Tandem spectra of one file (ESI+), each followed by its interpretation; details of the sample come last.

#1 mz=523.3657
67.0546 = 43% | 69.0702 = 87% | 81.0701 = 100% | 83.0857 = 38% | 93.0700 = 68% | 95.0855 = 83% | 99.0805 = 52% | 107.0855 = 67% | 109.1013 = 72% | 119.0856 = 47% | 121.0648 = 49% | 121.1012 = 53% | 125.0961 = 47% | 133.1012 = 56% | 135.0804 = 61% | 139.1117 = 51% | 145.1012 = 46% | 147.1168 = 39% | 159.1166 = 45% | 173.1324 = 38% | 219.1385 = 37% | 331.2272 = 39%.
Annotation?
Small ions: 173.1324 C13H17+, 159.1166 C12H15+, 119.0856 C9H11+, 109.1013 C8H13+, 107.0855 C8H11+, 95.0855 C7H11+, 93.0700 C7H9+, 83.0857 C6H11+, 81.0701 C6H9+, 69.0702 C5H9+, 67.0546 C5H7+. Formula candidates: C30H51O7+ (score 0.17, explains 100%). It comes off at 4.7 min.

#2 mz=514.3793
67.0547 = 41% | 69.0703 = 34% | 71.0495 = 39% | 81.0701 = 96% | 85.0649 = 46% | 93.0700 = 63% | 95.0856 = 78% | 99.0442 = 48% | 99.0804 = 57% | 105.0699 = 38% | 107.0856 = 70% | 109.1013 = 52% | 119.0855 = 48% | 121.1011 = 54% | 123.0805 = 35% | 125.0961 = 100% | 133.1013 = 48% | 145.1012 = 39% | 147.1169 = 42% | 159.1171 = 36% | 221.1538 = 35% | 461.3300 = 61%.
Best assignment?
Small ions: 159.1171 C12H15+, 119.0855 C9H11+, 109.1013 C8H13+, 107.0856 C8H11+, 105.0699 C8H9+, 95.0856 C7H11+, 93.0700 C7H9+, 81.0701 C6H9+, 71.0495 C4H7O+, 69.0703 C5H9+, 67.0547 C5H7+. It comes off at 4.7 min.

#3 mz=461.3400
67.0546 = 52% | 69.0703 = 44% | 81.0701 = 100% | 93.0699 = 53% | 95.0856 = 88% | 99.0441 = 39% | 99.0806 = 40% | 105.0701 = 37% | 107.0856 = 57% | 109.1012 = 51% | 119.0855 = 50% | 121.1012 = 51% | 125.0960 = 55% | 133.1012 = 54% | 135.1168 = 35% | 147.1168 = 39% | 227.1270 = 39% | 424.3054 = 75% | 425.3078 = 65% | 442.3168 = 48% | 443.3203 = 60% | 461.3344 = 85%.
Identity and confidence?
Small ions: 119.0855 C9H11+, 109.1012 C8H13+, 107.0856 C8H11+, 105.0701 C8H9+, 95.0856 C7H11+, 93.0699 C7H9+, 81.0701 C6H9+, 69.0703 C5H9+, 67.0546 C5H7+. It comes off at 4.7 min.

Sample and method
Organism or sample type: Homo sapiens
Instrument: Q Exactive
Run details: extract: ethanol-water (9:1); material: feces; clinical group: healthy; method: C18 positive ESI, Q Exactive
Data set: Amerindians UrbanizationGradient
